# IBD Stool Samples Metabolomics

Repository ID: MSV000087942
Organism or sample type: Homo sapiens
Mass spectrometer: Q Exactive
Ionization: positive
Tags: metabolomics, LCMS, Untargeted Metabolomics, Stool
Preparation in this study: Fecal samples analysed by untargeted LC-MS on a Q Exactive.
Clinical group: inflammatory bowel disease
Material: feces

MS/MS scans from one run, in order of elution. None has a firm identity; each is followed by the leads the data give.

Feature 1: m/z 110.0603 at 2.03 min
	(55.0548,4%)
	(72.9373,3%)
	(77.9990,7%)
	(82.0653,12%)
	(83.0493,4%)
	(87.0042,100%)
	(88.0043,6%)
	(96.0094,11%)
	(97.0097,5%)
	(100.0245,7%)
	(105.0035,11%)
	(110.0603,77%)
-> Mass differences fit CO to 82.0653. Composition C6H8NO+; not identified further. A better scan would help confirm this. Some main peaks are unassigned, so the spectrum may be mixed.

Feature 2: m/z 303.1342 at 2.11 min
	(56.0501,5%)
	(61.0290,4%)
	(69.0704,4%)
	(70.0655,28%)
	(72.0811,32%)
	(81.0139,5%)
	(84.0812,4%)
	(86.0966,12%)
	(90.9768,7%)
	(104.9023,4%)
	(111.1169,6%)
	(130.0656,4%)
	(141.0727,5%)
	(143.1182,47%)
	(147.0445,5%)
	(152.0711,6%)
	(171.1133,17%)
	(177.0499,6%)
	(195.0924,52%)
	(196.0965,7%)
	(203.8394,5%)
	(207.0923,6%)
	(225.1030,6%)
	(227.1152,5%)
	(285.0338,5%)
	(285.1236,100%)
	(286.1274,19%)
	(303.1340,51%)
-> Mass differences fit H2O to 285.1236. Assigned ions: 285.1236 C16H17N2O3+, 195.0924 C13H11N2+, 72.0811 C4H10N+. Tentatively Aspergillspin B, OCC(O)C(O)CC(O)c1nccc2c1[nH]c1ccccc12 (C16H18N2O4, [M+H]+). Confidence 0.51.
Structure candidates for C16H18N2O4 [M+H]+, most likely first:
  Aspergillspin B, OCC(O)C(O)CC(O)c1nccc2c1[nH]c1ccccc12 0.51
  other 0.49

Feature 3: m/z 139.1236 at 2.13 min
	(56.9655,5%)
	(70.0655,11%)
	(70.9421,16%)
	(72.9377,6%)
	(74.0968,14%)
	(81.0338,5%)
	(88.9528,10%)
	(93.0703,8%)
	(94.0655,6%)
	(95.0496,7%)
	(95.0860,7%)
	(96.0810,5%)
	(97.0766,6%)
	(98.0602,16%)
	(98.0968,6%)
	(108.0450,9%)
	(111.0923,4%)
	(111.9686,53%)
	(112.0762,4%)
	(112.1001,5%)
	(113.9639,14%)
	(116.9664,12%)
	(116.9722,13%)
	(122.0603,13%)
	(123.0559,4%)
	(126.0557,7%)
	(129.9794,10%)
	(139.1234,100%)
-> Mass differences fit C3H6 to 97.0766, C2H7N to 94.0655. Ion formula probably C8H15N2+. The call may need more than this one scan. Some main peaks are unassigned, so the spectrum may be mixed.

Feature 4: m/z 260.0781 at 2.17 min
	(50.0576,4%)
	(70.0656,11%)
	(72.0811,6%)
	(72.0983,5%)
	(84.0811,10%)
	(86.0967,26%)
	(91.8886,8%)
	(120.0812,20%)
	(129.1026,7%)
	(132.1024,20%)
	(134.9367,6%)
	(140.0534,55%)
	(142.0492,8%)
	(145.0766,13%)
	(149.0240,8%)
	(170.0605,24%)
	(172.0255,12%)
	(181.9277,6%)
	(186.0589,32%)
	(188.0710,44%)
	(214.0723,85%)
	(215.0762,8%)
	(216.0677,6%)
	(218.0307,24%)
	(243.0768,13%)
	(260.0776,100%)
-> Mass differences fit C3H6 to 218.0307, CH2O2 to 214.0723. Fragments with one fitting formula: 145.0766 C9H9N2+, 132.1024 C6H14NO2+, 129.1026 C6H13N2O+, 120.0812 C8H10N+, 86.0967 C5H12N+, 84.0811 C5H10N+, 72.0811 C4H10N+, 70.0656 C4H8N+.

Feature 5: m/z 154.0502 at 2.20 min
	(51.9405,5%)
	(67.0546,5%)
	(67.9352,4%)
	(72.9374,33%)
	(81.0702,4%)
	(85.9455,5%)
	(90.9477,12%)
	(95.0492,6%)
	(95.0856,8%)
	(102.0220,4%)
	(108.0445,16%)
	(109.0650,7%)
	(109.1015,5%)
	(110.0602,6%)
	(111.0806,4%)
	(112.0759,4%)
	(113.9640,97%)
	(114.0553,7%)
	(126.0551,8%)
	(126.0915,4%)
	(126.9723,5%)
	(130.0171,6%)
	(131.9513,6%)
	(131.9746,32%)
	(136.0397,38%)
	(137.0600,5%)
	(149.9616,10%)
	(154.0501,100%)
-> Mass differences fit H2O to 136.0397, CH2O2 to 108.0445. Assigned ions: 136.0397 C7H6NO2+, 126.0551 C6H8NO2+, 108.0445 C6H6NO+, 95.0492 C6H7O+. Composition C7H8NO3+; not identified further. Possibly formed in the source.

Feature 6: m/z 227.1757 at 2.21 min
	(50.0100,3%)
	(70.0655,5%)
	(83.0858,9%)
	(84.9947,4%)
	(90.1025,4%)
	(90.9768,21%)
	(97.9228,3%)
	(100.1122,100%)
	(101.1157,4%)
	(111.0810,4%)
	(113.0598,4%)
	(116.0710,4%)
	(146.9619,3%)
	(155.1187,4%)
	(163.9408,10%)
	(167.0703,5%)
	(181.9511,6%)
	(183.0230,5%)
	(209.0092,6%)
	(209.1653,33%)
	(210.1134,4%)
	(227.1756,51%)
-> Mass differences fit H2O to 209.1653. Peaks explained: 209.1653 C12H21N2O+, 100.1122 C6H14N+, 83.0858 C6H11+, 70.0655 C4H8N+. Ion C12H23N2O2+, likely [M+H]+ of C12H22N2O2; structure open. Confidence 0.81.
Structure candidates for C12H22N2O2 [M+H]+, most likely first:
  1,8-diazacyclotetradecane-2,7-dione, O=C1CCCCC(=O)NCCCCCCN1 0.59
  other 0.41

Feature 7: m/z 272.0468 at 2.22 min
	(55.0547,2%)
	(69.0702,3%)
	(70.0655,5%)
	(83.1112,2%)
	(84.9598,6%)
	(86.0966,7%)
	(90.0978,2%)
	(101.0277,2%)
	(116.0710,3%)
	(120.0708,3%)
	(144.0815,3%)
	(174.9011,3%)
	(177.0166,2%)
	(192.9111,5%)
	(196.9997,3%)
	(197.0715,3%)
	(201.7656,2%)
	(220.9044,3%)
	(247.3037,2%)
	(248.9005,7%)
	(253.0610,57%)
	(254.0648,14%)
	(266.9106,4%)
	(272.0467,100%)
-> Ion formula probably C11H11N3NaO2S+. This ion alone may not settle the call.

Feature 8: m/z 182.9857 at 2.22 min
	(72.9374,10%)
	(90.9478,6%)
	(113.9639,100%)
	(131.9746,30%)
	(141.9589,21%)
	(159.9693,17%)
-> Likely inorganic or metal-containing ion. Confidence 0.80.
